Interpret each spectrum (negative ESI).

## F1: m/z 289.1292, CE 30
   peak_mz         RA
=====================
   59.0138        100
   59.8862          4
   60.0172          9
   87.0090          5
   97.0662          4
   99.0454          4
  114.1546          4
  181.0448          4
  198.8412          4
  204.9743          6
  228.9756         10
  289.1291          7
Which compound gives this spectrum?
Tentative composition C13H21O7-. A better scan would help confirm this. Confidence 0.79. The spectrum may be mixed. It comes off at 17.1 min.
Peak formulas, by exact mass: m/z 289.1291 precursor | m/z 99.0454 C5H7O2- | m/z 97.0662 C6H9O- | m/z 87.0090 C3H3O3- | m/z 59.0138 C2H3O2-

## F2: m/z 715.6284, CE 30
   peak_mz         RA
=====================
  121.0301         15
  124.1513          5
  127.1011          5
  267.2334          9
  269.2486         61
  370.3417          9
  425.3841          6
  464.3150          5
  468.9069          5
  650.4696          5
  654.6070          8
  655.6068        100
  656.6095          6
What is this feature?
The ion is C42H84NO7-. The selected precursor is its M+1 isotope peak. It comes off at 17.1 min.

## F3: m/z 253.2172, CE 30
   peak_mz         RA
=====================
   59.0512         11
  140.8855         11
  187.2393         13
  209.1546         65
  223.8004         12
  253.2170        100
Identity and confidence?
Tentative composition C16H29O2-. Possibly formed in the source. Confidence 0.89. The spectrum may be mixed. It comes off at 17.1 min.
Peak formulas, by exact mass: m/z 253.2170 precursor | m/z 209.1546 C13H21O2- | m/z 59.0512 C3H7O-

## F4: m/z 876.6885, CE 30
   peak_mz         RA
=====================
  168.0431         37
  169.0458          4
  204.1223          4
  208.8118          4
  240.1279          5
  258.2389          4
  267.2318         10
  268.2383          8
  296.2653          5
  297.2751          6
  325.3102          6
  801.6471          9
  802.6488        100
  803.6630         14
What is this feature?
Tentative composition C48H96N2O9P-. The selected precursor is its M+1 isotope peak. It comes off at 17.1 min.

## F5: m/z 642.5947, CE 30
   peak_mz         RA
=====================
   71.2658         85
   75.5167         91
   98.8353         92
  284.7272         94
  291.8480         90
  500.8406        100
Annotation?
Tentative composition C39H78NO5-. The selected precursor is its M+2 isotope peak. It comes off at 17.1 min.

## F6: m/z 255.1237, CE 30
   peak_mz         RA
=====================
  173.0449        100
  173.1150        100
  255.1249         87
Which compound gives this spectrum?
The ion is C13H19O5-. A better scan would help confirm this. Confidence 0.98. The spectrum may be mixed. It comes off at 17.1 min.
Peak formulas, by exact mass: m/z 255.1249 precursor | m/z 173.0449 C7H9O5-

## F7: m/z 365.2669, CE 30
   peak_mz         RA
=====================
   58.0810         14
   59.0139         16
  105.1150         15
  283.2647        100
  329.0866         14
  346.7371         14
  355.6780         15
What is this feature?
Formula candidates: C20H36F3O2- (score 0.09, explains 42%). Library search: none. It comes off at 17.1 min.

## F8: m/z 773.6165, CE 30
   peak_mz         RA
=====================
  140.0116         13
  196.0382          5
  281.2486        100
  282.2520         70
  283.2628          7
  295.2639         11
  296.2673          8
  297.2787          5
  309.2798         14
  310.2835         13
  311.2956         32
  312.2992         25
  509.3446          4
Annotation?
Ion C43H86N2O7P-, likely [M-H]- of C43H87N2O7P; structure open. A better scan would help confirm this. Confidence 0.85. The spectrum may be mixed. It comes off at 17.1 min.
Peak formulas, by exact mass: m/z 311.2956 C20H39O2- | m/z 309.2798 C20H37O2- | m/z 295.2639 C19H35O2- | m/z 281.2486 C18H33O2- | m/z 196.0382 C5H11NO5P- | m/z 140.0116 C2H7NO4P-

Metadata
Sample origin: Caenorhabditis elegans
Acquired on: Thermo Orbitrap ID-X Tribrid
Preparation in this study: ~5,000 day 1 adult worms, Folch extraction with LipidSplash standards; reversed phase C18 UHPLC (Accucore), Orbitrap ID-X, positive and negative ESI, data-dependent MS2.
Run details: genotype: wild type; time: day 1 adult; method: negative mode lipidomics, C18; material: whole worms (day 1 adults); medium: NGM plates with OP50, 51 mM NaCl
Project: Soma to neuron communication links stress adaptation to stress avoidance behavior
